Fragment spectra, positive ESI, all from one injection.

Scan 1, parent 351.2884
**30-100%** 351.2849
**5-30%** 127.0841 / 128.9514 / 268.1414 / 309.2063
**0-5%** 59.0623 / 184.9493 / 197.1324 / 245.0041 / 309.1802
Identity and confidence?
Tentative composition C20H40NaO3+. Another ion of the same compound would help confirm this. RT = 3.9 min

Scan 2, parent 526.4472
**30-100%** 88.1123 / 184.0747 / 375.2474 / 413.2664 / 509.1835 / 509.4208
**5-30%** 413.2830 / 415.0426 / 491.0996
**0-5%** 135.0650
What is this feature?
Mass differences fit NH3 to 509.4208. Low-mass fragments fit 88.1123 C5H14N+. No confident formula. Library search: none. RT = 4.0 min

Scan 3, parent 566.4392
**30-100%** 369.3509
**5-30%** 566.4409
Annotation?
[M+NH4]+ of C33H56O6; a weak lead is cholesteryl galactoside, CC(C)CCCC(C)C1CCC2C3CC=C4CC(OC5OC(CO)C(O)C(O)C5O)CCC4(C)C3CCC12C or something close to it. RT = 4.1 min.
Chance of each structure for C33H56O6 [M+NH4]+: cholesteryl galactoside, CC(C)CCCC(C)C1CCC2C3CC=C4CC(OC5OC(CO)C(O)C(O)C5O)CCC4(C)C3CCC12C: 65% | something else: 35%
Peaks: 369.3509 = C27H45+ | 566.4409 = C33H60NO6+ precursor

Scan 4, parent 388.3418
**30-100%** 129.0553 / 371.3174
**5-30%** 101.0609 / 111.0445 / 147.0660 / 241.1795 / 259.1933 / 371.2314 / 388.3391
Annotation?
[M+NH4]+ of C22H42O4, probably Di(2-ethylhexyl) adipate, CCCCC(CC)COC(=O)CCCCC(=O)OCC(CC)CCCC. RT = 4.1 min.
Chance of each structure for C22H42O4 [M+NH4]+: Di(2-ethylhexyl) adipate, CCCCC(CC)COC(=O)CCCCC(=O)OCC(CC)CCCC: 85% | Dioctyl adipate, CCCCCCCCOC(=O)CCCCC(=O)OCCCCCCCC: 7% | something else: 8%
Peaks: 101.0609 = C5H9O2+ | 111.0445 = C6H7O2+ | 129.0553 = C6H9O3+ | 147.0660 = C6H11O4+ | 371.3174 = C22H43O4+ (NH3 lost) | 388.3391 = C22H46NO4+ precursor

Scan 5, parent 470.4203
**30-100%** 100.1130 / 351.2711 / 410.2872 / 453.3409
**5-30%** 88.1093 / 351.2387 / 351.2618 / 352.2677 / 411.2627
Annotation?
Tentative composition C28H56NO4+. RT = 4.2 min

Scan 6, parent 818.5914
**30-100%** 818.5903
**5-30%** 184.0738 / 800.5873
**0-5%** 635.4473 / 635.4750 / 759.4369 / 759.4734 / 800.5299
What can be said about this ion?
Tentative composition C44H85NO10P+. A better scan would help confirm this. RT = 4.2 min

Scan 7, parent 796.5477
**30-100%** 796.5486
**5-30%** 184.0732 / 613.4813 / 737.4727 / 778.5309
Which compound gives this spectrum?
Tentative composition C42H80NNaO9P+. Class: Glycerophospholipids. Another ion of the same compound would help confirm this. RT = 4.3 min.
Peaks: 737.4727 = C39H71NaO9P+ (C3H9N lost) | 796.5486 = C42H80NNaO9P+ precursor

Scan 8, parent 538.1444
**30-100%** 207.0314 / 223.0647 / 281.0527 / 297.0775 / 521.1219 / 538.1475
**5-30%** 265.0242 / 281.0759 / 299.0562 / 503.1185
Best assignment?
Likely siloxane background ion. RT = 4.4 min

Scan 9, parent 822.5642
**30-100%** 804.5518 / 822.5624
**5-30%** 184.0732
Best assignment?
Probably PC 38:6;O, C46H80NO9P, as [M+H]+. RT = 4.4 min.
Peaks: 184.0732 = C5H15NO4P+ | 804.5518 = C46H79NO8P+ (H2O lost) | 822.5624 = C46H81NO9P+ precursor

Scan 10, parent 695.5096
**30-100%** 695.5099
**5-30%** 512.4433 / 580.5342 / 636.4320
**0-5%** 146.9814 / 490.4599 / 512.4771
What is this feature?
The ion is C37H73N2NaO6P+. RT = 4.5 min

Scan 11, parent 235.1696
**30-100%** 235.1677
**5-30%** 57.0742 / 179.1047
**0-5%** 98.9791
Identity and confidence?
Likely formula C15H22O2 ([M+H]+, ion C15H23O2+). RT = 4.5 min

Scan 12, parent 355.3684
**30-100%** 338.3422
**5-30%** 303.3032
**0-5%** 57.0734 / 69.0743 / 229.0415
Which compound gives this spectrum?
A weak lead: FA 22:1 amide, C22H43NO, [M+NH4]+. Another ion of the same compound would help confirm this. RT = 4.5 min.
Peaks: 338.3422 = C22H44NO+ (NH3 lost)

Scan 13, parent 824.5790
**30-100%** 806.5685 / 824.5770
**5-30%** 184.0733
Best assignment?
A weak lead: PC 38:5;O, C46H82NO9P, [M+H]+. RT = 4.5 min.
Peaks: 184.0733 = C5H15NO4P+ | 806.5685 = C46H81NO8P+ (H2O lost) | 824.5770 = C46H83NO9P+ precursor

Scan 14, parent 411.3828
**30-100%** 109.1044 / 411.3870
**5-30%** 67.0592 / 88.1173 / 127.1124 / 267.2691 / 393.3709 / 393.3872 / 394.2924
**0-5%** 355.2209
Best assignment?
Tentative composition C26H51O3+. Another ion of the same compound would help confirm this. RT = 4.5 min

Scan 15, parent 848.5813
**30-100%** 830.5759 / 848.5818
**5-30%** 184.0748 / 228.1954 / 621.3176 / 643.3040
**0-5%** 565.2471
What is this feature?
Probably PC 40:7;O, C48H82NO9P, as [M+H]+. RT = 4.6 min.
Peaks: 228.1954 = C13H26NO2+ | 621.3176 = C33H50O9P+ | 830.5759 = C48H81NO8P+ (H2O lost) | 848.5818 = C48H83NO9P+ precursor

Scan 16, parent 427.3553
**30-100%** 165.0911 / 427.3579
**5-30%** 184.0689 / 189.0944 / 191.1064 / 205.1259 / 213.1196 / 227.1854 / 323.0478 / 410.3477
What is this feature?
Tentative composition C29H47O2+. RT = 4.9 min

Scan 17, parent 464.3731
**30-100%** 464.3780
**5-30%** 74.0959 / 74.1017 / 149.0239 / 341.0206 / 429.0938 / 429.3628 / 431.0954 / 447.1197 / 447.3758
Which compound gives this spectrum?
Low-mass fragments fit 74.0959 C4H12N+. No confident formula. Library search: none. RT = 5.0 min

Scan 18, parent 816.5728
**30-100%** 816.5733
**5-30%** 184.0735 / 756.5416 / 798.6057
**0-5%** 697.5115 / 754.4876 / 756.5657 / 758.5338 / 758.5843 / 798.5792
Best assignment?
Tentative composition C44H83NO10P+. RT = 5.0 min

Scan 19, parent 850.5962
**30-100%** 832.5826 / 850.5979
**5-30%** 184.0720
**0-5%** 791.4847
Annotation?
Probably PC 40:6;O, C48H84NO9P, as [M+H]+. RT = 5.1 min.
Peaks: 832.5826 = C48H83NO8P+ (H2O lost) | 850.5979 = C48H85NO9P+ precursor

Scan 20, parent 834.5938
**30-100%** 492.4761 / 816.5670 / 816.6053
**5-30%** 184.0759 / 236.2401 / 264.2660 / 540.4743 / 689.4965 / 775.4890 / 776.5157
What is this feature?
The ion is C44H84NO13+. A better scan would help confirm this. RT = 5.2 min

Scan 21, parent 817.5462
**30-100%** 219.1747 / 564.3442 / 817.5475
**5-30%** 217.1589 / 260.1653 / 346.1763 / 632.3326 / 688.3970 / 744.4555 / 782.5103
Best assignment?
Likely formula C48H69N3O7 ([M+NH4]+, ion C48H73N4O7+). Class: Benzene and substituted derivatives. RT = 5.3 min.
Chance of each structure for C48H69N3O7 [M+NH4]+: CC(C)(C)c1cc(Cn2c(=O)n(Cc3cc(C(C)(C)C)c(O)c(C(C)(C)C)c3)c(=O)n(C(O)c3cc(C(C)(C)C)c(O)c(C(C)(C)C)c3)c2=O)cc(C(C)(C)C)c1O (in silico): 12% | CC(C)(C)c1cc(Cn2c(=O)n(Cc3cc(C(C)(C)C)c(O)c(C(C)(C)C)c3)c(=O)n(Cc3cc(C(C)(C)C)c(O)c(C(C)(C)CO)c3)c2=O)cc(C(C)(C)C)c1O (in silico): 4% | something else: 84%
Peaks: 217.1589 = C15H21O+ | 219.1747 = C15H23O+ | 260.1653 = C16H22NO2+ | 346.1763 = C18H24N3O4+ | 564.3442 = C33H46N3O5+ | 632.3326 = C36H46N3O7+ | 688.3970 = C40H54N3O7+ | 744.4555 = C44H62N3O7+ (C4H11N lost) | 782.5103 = C48H68N3O6+ (H2O + NH3 lost) | 817.5475 = C48H73N4O7+ precursor

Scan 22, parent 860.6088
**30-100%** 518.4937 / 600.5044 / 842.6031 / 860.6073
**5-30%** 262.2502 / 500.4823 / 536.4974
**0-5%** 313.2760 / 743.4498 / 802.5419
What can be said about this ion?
A weak lead: Hex2Cer 34:2;O2, C46H85NO13, [M+H]+. RT = 5.3 min.
Peaks: 313.2760 = C19H37O3+ | 500.4823 = C34H62NO+ | 518.4937 = C34H64NO2+ | 842.6031 = C46H84NO12+ (H2O lost) | 860.6073 = C46H86NO13+ precursor

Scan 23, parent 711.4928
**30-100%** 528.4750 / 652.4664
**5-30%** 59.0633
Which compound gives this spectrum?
Tentative composition C42H67N2O7+. Another ion of the same compound would help confirm this. RT = 5.3 min.
Peaks: 652.4664 = C41H64O6+•

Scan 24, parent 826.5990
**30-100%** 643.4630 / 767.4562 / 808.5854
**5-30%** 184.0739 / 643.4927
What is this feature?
A weak lead: PC 38:4;O, C46H84NO9P, [M+H]+. A better scan would help confirm this. RT = 5.4 min.
Peaks: 184.0739 = C5H15NO4P+ | 808.5854 = C46H83NO8P+ (H2O lost)

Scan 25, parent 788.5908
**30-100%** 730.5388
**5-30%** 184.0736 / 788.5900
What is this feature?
Tentative composition C42H83N3O8P+. RT = 5.5 min.
Chance of each structure for C42H82N3O8P [M+H]+: CCCCCCCCCCCCCCCC(=O)OCC(COP(=O)([O-])OCC[N+](C)(C)C)OC(=O)CCCCCCCCCCCCC1(CCCC)N=N1: 14% | CCCCCCCCCCCCCCCCCC(=O)OCC(COP(=O)([O-])OCC[N+](C)(C)C)OC(=O)CCCCCCCCCCC1(CCCC)N=N1: 5% | CCCCCCCCCCCCCCCCCC(=O)OCC(COP(=O)([O-])OCC[N+](C)(C)C)OC(=O)CCCCC1(CCCCCCCCCC)N=N1: 3% | something else: 78%
Peaks: 184.0736 = C5H15NO4P+ | 730.5388 = C40H77NO8P+ (C2H6N2 lost) | 788.5900 = C42H83N3O8P+ precursor

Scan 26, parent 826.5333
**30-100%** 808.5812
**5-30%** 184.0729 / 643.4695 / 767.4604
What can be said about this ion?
The ion is C46H78NNaO8P+. A better scan would help confirm this. RT = 5.6 min

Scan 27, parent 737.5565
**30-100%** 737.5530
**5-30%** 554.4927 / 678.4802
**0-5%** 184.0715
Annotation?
Likely formula C40H79N2O6P ([M+Na]+, ion C40H79N2NaO6P+). RT = 5.6 min.
Peaks: 678.4802 = C37H70NNaO6P+ (C3H9N lost) | 737.5530 = C40H79N2NaO6P+ precursor

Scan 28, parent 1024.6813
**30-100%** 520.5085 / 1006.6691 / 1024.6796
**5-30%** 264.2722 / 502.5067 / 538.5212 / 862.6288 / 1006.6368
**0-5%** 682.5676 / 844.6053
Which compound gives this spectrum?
Tentative composition C52H98NO18+. Another ion of the same compound would help confirm this. RT = 5.7 min

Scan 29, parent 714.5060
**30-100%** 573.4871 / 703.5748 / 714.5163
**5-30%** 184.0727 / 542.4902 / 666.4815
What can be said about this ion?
Tentative composition C39H73NO8P+. RT = 5.8 min.
Peaks: 184.0727 = C5H15NO4P+ | 573.4871 = C37H65O4+ | 714.5163 = C39H73NO8P+ precursor

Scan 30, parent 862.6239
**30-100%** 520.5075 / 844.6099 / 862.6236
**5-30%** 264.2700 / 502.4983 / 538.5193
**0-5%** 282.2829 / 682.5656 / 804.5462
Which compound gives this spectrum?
A weak lead: Hex2Cer 34:1;O2, C46H87NO13, [M+H]+. RT = 5.9 min.
Peaks: 264.2700 = C18H34N+ | 502.4983 = C34H64NO+ | 520.5075 = C34H66NO2+ | 538.5193 = C34H68NO3+ | 682.5656 = C40H76NO7+ | 804.5462 = C42H78NO13+ (C4H10 lost) | 844.6099 = C46H86NO12+ (H2O lost) | 862.6236 = C46H88NO13+ precursor

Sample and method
Method: positive ion mode
Run type: pooled QC
Project: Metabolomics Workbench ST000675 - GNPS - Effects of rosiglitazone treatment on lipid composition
